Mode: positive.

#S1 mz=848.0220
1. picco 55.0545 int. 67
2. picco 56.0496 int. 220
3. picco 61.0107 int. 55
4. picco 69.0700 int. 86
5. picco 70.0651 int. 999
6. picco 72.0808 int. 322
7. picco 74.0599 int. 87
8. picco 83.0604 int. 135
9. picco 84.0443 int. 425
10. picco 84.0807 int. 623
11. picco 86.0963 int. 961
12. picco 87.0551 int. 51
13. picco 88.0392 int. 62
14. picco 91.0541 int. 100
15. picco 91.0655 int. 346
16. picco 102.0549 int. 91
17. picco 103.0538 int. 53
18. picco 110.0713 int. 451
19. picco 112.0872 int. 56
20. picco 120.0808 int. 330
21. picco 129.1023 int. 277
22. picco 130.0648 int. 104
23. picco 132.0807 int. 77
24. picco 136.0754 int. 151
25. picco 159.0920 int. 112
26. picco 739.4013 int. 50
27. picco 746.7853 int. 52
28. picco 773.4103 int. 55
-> Fragments with one fitting formula: 159.0920 C10H11N2+, 136.0754 C8H10NO+, 132.0807 C9H10N+, 130.0648 C9H8N+, 112.0872 C5H10N3+, 110.0713 C5H8N3+, 103.0538 C8H7+, 102.0549 C4H8NO2+, 91.0541 C7H7+, 88.0392 C3H6NO2+, 87.0551 C3H7N2O+, 86.0963 C5H12N+, 84.0807 C5H10N+, 84.0443 C4H6NO+, 83.0604 C4H7N2+, 74.0599 C3H8NO+, 72.0808 C4H10N+, 70.0651 C4H8N+, 69.0700 C5H9+, 56.0496 C3H6N+, 55.0545 C4H7+. tR 5.4 min.

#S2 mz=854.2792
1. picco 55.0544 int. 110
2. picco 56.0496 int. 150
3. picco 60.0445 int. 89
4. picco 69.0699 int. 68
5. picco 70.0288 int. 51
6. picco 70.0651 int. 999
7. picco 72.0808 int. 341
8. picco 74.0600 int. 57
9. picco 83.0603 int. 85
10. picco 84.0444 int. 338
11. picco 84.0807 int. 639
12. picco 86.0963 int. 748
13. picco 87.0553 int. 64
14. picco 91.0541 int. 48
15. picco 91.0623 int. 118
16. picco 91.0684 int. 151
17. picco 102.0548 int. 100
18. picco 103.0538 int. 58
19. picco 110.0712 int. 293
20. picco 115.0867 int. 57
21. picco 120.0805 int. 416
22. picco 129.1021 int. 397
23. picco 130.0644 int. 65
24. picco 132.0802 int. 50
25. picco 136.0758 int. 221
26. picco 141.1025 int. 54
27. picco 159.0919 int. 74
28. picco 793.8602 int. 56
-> Fragments with one fitting formula: 159.0919 C10H11N2+, 141.1025 C7H13N2O+, 136.0758 C8H10NO+, 115.0867 C5H11N2O+, 110.0712 C5H8N3+, 103.0538 C8H7+, 102.0548 C4H8NO2+, 87.0553 C3H7N2O+, 86.0963 C5H12N+, 84.0807 C5H10N+, 84.0444 C4H6NO+, 83.0603 C4H7N2+, 74.0600 C3H8NO+, 72.0808 C4H10N+, 70.0651 C4H8N+, 70.0288 C3H4NO+, 69.0699 C5H9+, 60.0445 C2H6NO+, 56.0496 C3H6N+, 55.0544 C4H7+. tR 5.4 min.

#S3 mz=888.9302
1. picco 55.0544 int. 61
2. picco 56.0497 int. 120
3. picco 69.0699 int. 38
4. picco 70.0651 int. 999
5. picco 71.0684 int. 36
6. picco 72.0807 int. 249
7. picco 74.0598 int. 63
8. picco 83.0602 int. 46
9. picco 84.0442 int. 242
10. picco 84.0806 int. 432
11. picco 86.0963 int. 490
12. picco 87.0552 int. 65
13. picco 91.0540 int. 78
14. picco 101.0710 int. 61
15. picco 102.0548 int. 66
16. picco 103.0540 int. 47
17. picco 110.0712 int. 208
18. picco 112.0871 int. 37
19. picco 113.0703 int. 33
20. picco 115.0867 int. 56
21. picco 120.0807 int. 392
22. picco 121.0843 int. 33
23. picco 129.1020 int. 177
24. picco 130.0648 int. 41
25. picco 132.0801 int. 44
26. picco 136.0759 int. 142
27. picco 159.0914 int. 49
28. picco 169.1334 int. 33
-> Fragments with one fitting formula: 136.0759 C8H10NO+, 115.0867 C5H11N2O+, 110.0712 C5H8N3+, 102.0548 C4H8NO2+, 101.0710 C4H9N2O+, 91.0540 C7H7+, 87.0552 C3H7N2O+, 86.0963 C5H12N+, 84.0806 C5H10N+, 84.0442 C4H6NO+, 74.0598 C3H8NO+, 72.0807 C4H10N+, 70.0651 C4H8N+, 56.0497 C3H6N+, 55.0544 C4H7+. tR 5.4 min.

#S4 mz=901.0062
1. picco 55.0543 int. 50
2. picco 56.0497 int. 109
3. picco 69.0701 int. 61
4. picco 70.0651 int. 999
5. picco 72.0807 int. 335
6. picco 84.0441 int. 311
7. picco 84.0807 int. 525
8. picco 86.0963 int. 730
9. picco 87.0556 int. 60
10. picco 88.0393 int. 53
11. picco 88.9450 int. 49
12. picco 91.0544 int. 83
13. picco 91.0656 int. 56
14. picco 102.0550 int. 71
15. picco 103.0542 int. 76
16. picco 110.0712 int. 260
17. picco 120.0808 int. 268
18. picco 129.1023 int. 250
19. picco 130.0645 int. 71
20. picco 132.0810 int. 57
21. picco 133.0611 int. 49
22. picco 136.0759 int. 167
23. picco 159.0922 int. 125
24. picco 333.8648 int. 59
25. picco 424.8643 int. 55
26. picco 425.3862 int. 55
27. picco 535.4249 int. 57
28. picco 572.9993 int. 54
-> Fragments with one fitting formula: 136.0759 C8H10NO+, 132.0810 C9H10N+, 130.0645 C9H8N+, 110.0712 C5H8N3+, 103.0542 C8H7+, 102.0550 C4H8NO2+, 91.0544 C7H7+, 88.0393 C3H6NO2+, 87.0556 C3H7N2O+, 86.0963 C5H12N+, 84.0807 C5H10N+, 84.0441 C4H6NO+, 72.0807 C4H10N+, 70.0651 C4H8N+, 69.0701 C5H9+, 56.0497 C3H6N+, 55.0543 C4H7+. tR 5.4 min.

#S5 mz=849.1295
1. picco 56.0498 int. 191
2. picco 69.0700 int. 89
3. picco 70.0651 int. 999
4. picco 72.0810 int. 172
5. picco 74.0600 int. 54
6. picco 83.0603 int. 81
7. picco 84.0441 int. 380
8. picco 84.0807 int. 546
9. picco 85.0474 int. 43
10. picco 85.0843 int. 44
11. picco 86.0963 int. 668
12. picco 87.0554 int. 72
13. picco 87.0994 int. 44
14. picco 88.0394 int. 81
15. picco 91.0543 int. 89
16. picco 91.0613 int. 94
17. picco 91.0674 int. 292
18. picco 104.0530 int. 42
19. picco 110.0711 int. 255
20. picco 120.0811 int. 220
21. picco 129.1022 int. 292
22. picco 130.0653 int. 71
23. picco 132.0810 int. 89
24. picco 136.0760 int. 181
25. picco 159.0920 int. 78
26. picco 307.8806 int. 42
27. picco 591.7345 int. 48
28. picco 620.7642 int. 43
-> Fragments with one fitting formula: 159.0920 C10H11N2+, 136.0760 C8H10NO+, 132.0810 C9H10N+, 130.0653 C9H8N+, 110.0711 C5H8N3+, 91.0543 C7H7+, 88.0394 C3H6NO2+, 87.0554 C3H7N2O+, 86.0963 C5H12N+, 84.0807 C5H10N+, 84.0441 C4H6NO+, 83.0603 C4H7N2+, 74.0600 C3H8NO+, 72.0810 C4H10N+, 70.0651 C4H8N+, 69.0700 C5H9+, 56.0498 C3H6N+. tR 5.4 min.

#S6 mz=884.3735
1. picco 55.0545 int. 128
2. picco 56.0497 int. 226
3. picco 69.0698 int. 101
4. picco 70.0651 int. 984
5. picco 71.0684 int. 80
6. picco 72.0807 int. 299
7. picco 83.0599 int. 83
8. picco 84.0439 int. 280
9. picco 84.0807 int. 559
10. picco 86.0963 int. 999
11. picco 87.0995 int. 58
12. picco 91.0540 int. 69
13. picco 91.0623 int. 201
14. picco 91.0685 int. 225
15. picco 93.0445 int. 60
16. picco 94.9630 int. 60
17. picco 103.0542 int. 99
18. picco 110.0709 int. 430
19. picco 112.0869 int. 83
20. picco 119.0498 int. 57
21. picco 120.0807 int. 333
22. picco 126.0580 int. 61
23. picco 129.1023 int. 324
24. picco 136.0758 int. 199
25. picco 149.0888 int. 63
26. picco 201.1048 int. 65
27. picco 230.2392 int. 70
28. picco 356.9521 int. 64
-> Fragments with one fitting formula: 136.0758 C8H10NO+, 112.0869 C5H10N3+, 110.0709 C5H8N3+, 103.0542 C8H7+, 93.0445 C5H5N2+, 91.0540 C7H7+, 86.0963 C5H12N+, 84.0807 C5H10N+, 84.0439 C4H6NO+, 83.0599 C4H7N2+, 72.0807 C4H10N+, 70.0651 C4H8N+, 69.0698 C5H9+, 56.0497 C3H6N+, 55.0545 C4H7+. tR 5.4 min.

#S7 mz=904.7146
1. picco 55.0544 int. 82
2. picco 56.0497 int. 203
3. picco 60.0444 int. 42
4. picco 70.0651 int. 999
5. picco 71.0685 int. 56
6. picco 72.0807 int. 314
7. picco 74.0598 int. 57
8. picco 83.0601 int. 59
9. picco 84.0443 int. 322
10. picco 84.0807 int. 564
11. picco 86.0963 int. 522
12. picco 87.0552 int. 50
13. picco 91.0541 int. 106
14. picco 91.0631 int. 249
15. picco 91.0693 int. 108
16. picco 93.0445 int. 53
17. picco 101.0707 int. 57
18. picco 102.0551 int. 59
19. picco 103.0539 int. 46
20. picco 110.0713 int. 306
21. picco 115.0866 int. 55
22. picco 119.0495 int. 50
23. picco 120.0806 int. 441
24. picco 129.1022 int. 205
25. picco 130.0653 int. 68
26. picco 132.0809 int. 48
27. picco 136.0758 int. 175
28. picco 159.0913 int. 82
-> Fragments with one fitting formula: 159.0913 C10H11N2+, 136.0758 C8H10NO+, 130.0653 C9H8N+, 115.0866 C5H11N2O+, 110.0713 C5H8N3+, 102.0551 C4H8NO2+, 101.0707 C4H9N2O+, 93.0445 C5H5N2+, 91.0541 C7H7+, 86.0963 C5H12N+, 84.0807 C5H10N+, 84.0443 C4H6NO+, 83.0601 C4H7N2+, 74.0598 C3H8NO+, 72.0807 C4H10N+, 70.0651 C4H8N+, 56.0497 C3H6N+, 55.0544 C4H7+. tR 5.4 min.

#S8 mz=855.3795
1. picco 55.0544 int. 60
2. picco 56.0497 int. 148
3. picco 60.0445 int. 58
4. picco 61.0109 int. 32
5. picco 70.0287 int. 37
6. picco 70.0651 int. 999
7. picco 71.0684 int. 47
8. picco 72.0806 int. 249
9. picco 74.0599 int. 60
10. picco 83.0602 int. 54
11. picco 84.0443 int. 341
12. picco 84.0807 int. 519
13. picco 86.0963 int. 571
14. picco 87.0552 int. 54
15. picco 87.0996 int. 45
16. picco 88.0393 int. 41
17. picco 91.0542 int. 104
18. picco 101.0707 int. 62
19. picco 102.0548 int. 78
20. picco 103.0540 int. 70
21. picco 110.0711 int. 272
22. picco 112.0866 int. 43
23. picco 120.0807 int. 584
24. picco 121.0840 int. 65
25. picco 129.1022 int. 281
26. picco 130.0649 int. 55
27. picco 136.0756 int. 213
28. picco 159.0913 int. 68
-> Fragments with one fitting formula: 159.0913 C10H11N2+, 136.0756 C8H10NO+, 130.0649 C9H8N+, 110.0711 C5H8N3+, 103.0540 C8H7+, 102.0548 C4H8NO2+, 101.0707 C4H9N2O+, 91.0542 C7H7+, 87.0552 C3H7N2O+, 86.0963 C5H12N+, 84.0807 C5H10N+, 84.0443 C4H6NO+, 83.0602 C4H7N2+, 74.0599 C3H8NO+, 72.0806 C4H10N+, 70.0651 C4H8N+, 60.0445 C2H6NO+, 56.0497 C3H6N+, 55.0544 C4H7+. tR 5.4 min.

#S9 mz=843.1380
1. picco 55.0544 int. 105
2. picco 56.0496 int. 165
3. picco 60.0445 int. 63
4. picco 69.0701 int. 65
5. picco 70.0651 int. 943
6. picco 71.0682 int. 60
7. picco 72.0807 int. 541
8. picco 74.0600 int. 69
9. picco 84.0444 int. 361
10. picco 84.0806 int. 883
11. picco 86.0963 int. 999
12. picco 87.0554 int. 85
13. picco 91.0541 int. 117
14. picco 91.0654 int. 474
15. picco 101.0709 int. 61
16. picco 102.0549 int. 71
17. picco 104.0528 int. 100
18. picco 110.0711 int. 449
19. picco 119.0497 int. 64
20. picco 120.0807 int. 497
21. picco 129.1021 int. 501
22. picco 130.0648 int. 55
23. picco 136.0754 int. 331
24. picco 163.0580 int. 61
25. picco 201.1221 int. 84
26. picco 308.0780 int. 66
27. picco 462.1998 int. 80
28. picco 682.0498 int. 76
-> Fragments with one fitting formula: 136.0754 C8H10NO+, 130.0648 C9H8N+, 110.0711 C5H8N3+, 102.0549 C4H8NO2+, 101.0709 C4H9N2O+, 91.0541 C7H7+, 87.0554 C3H7N2O+, 86.0963 C5H12N+, 84.0806 C5H10N+, 84.0444 C4H6NO+, 74.0600 C3H8NO+, 72.0807 C4H10N+, 70.0651 C4H8N+, 69.0701 C5H9+, 60.0445 C2H6NO+, 56.0496 C3H6N+, 55.0544 C4H7+. tR 5.4 min.

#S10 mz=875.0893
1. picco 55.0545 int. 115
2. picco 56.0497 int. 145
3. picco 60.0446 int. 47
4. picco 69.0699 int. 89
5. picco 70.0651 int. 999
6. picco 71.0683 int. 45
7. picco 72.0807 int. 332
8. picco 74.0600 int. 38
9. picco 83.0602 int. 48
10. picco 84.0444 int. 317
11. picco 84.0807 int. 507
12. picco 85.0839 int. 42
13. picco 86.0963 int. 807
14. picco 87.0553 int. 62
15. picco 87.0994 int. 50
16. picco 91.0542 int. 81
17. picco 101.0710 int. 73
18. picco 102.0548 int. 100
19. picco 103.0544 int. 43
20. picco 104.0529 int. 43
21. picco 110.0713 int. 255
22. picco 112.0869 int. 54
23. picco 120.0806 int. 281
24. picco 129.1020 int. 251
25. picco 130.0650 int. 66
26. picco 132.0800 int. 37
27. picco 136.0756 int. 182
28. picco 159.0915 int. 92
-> Fragments with one fitting formula: 159.0915 C10H11N2+, 136.0756 C8H10NO+, 130.0650 C9H8N+, 112.0869 C5H10N3+, 110.0713 C5H8N3+, 102.0548 C4H8NO2+, 101.0710 C4H9N2O+, 91.0542 C7H7+, 87.0553 C3H7N2O+, 86.0963 C5H12N+, 84.0807 C5H10N+, 84.0444 C4H6NO+, 72.0807 C4H10N+, 70.0651 C4H8N+, 69.0699 C5H9+, 56.0497 C3H6N+, 55.0545 C4H7+. tR 5.4 min.

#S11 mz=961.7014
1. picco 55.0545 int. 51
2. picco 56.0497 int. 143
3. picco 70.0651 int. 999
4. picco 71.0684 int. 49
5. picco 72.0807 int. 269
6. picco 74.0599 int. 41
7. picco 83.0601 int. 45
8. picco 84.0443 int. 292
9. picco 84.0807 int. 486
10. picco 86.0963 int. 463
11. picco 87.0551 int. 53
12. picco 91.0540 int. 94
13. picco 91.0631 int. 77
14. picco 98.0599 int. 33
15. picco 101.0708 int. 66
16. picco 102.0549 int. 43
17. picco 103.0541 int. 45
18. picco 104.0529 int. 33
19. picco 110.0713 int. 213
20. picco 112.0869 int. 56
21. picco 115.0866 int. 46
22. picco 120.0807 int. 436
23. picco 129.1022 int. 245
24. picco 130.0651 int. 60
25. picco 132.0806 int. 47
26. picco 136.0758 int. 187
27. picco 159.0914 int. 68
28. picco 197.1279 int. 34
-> Fragments with one fitting formula: 159.0914 C10H11N2+, 136.0758 C8H10NO+, 130.0651 C9H8N+, 112.0869 C5H10N3+, 110.0713 C5H8N3+, 101.0708 C4H9N2O+, 91.0540 C7H7+, 87.0551 C3H7N2O+, 86.0963 C5H12N+, 84.0807 C5H10N+, 84.0443 C4H6NO+, 72.0807 C4H10N+, 70.0651 C4H8N+, 56.0497 C3H6N+, 55.0545 C4H7+. tR 5.4 min.

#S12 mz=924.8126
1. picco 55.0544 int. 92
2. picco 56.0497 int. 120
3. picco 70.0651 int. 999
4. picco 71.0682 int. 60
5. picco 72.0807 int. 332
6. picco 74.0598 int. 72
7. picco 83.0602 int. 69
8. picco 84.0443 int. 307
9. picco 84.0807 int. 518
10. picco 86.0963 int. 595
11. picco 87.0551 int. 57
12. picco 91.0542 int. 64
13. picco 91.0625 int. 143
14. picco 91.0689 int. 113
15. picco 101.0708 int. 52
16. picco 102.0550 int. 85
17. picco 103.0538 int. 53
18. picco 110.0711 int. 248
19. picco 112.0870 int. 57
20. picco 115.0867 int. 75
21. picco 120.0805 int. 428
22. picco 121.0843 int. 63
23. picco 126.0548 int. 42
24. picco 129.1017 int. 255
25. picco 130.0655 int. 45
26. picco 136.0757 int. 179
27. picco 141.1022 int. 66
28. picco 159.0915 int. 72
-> Fragments with one fitting formula: 159.0915 C10H11N2+, 141.1022 C7H13N2O+, 136.0757 C8H10NO+, 115.0867 C5H11N2O+, 112.0870 C5H10N3+, 110.0711 C5H8N3+, 103.0538 C8H7+, 102.0550 C4H8NO2+, 101.0708 C4H9N2O+, 91.0542 C7H7+, 87.0551 C3H7N2O+, 86.0963 C5H12N+, 84.0807 C5H10N+, 84.0443 C4H6NO+, 83.0602 C4H7N2+, 74.0598 C3H8NO+, 72.0807 C4H10N+, 70.0651 C4H8N+, 56.0497 C3H6N+, 55.0544 C4H7+. tR 5.4 min.

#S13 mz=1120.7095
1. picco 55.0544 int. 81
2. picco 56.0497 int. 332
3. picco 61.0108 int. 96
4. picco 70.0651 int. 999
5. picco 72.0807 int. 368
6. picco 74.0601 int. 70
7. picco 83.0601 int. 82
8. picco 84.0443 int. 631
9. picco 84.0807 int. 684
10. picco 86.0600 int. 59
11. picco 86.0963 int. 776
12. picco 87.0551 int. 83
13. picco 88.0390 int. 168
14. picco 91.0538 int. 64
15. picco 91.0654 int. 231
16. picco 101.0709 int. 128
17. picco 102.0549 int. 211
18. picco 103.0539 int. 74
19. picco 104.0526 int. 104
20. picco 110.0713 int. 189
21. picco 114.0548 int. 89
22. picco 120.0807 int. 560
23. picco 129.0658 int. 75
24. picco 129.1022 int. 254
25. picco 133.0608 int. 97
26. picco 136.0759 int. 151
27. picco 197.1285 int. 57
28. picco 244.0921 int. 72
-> Fragments with one fitting formula: 136.0759 C8H10NO+, 129.0658 C5H9N2O2+, 114.0548 C5H8NO2+, 110.0713 C5H8N3+, 103.0539 C8H7+, 102.0549 C4H8NO2+, 101.0709 C4H9N2O+, 91.0538 C7H7+, 88.0390 C3H6NO2+, 87.0551 C3H7N2O+, 86.0963 C5H12N+, 86.0600 C4H8NO+, 84.0807 C5H10N+, 84.0443 C4H6NO+, 83.0601 C4H7N2+, 74.0601 C3H8NO+, 72.0807 C4H10N+, 70.0651 C4H8N+, 56.0497 C3H6N+, 55.0544 C4H7+. tR 5.4 min.

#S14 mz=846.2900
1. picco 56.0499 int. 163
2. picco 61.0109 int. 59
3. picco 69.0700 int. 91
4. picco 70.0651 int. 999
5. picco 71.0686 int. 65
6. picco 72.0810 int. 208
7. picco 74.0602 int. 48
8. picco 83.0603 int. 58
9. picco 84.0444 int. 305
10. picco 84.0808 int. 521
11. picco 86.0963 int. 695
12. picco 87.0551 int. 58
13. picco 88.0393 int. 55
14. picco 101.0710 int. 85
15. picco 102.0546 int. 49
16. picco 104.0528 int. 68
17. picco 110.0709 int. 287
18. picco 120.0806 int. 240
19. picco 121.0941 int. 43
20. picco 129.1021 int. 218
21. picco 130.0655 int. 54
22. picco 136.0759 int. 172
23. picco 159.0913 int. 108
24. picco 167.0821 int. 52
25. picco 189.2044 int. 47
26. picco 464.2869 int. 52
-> Fragments with one fitting formula: 159.0913 C10H11N2+, 136.0759 C8H10NO+, 130.0655 C9H8N+, 110.0709 C5H8N3+, 101.0710 C4H9N2O+, 88.0393 C3H6NO2+, 87.0551 C3H7N2O+, 86.0963 C5H12N+, 84.0808 C5H10N+, 84.0444 C4H6NO+, 83.0603 C4H7N2+, 72.0810 C4H10N+, 70.0651 C4H8N+, 69.0700 C5H9+. tR 5.4 min.

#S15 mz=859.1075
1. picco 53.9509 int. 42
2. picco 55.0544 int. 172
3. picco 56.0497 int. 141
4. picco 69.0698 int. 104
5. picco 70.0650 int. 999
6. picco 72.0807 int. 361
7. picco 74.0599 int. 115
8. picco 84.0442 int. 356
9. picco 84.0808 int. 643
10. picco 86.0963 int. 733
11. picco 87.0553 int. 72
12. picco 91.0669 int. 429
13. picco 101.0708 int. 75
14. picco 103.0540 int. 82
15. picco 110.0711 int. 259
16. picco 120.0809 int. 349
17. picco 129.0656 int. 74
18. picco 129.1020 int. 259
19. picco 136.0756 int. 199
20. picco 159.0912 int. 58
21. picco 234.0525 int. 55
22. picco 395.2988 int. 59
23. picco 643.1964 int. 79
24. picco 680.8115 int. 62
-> Fragments with one fitting formula: 159.0912 C10H11N2+, 136.0756 C8H10NO+, 129.0656 C5H9N2O2+, 110.0711 C5H8N3+, 103.0540 C8H7+, 101.0708 C4H9N2O+, 87.0553 C3H7N2O+, 86.0963 C5H12N+, 84.0808 C5H10N+, 84.0442 C4H6NO+, 74.0599 C3H8NO+, 72.0807 C4H10N+, 70.0650 C4H8N+, 69.0698 C5H9+, 56.0497 C3H6N+, 55.0544 C4H7+. tR 5.4 min.

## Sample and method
Source: Mus musculus
Acquired on: Q Exactive
Preparation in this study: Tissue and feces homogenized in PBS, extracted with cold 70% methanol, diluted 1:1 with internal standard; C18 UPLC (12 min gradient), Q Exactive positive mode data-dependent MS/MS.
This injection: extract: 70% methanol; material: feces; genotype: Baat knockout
Dataset: BAAT knockout mouse metabolome
Tags: Mouse, bile acid, BAAT
MassIVE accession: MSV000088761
